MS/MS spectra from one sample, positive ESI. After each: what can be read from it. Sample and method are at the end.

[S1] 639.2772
139.0696 = 1172; 169.0850 = 1291 "C9H13O3+"; 265.1485 = 1435; 309.1641 = 1770; 325.1990 = 1794; 337.1006 = 2368; 557.2212 = 2751; 637.2859 = 2057; 637.3524 = 2464; 639.2780 = 9999 "C33H44NaO11+ (precursor)"
Best ion formula, uncertain: C33H44NaO11+. Another ion of the same compound would help confirm this. RT 3.1 min.

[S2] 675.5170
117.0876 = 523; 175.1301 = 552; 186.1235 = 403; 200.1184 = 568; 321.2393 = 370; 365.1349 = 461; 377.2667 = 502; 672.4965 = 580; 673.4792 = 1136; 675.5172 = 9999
Composition C39H72NaO7+; not identified further. Another ion of the same compound would help confirm this. RT 5.9 min.

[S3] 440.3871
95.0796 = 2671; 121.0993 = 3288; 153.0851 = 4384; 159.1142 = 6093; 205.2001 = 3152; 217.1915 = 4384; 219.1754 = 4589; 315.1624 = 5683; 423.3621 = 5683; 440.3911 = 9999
Best ion formula, uncertain: C30H50NO+. Another ion of the same compound would help confirm this. Much of the strong signal is not assigned to this ion. RT 6.2 min.

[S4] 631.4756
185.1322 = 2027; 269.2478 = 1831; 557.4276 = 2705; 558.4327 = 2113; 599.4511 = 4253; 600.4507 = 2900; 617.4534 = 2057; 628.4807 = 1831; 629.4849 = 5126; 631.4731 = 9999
Mass differences fit CH4O to 599.4511. RT 6.4 min.

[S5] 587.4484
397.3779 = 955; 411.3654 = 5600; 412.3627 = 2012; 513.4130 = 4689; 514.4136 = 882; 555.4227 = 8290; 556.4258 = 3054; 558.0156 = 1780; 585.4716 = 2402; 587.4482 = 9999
Mass differences fit CH4O to 555.4227. RT 6.5 min.

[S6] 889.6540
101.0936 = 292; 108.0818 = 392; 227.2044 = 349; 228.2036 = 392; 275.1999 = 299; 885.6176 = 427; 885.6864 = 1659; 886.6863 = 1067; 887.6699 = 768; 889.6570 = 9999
By mass alone: 108.0818 C7H10N+. RT 6.7 min.

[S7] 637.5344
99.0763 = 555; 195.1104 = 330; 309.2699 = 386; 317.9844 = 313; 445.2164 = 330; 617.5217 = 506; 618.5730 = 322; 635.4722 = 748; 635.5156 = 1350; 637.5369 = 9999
Mass differences fit HF to 617.5217. RT 7.0 min.

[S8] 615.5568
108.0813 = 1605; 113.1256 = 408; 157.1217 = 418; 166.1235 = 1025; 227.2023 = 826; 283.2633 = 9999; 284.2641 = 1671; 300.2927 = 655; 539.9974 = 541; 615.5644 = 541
By mass alone: 166.1235 C10H16NO+, 108.0813 C7H10N+. RT 7.1 min.

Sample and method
Species: Homo sapiens
MS platform: maXis
Material: skin
Clinical group: healthy
Dataset: DrugMetabolism
MassIVE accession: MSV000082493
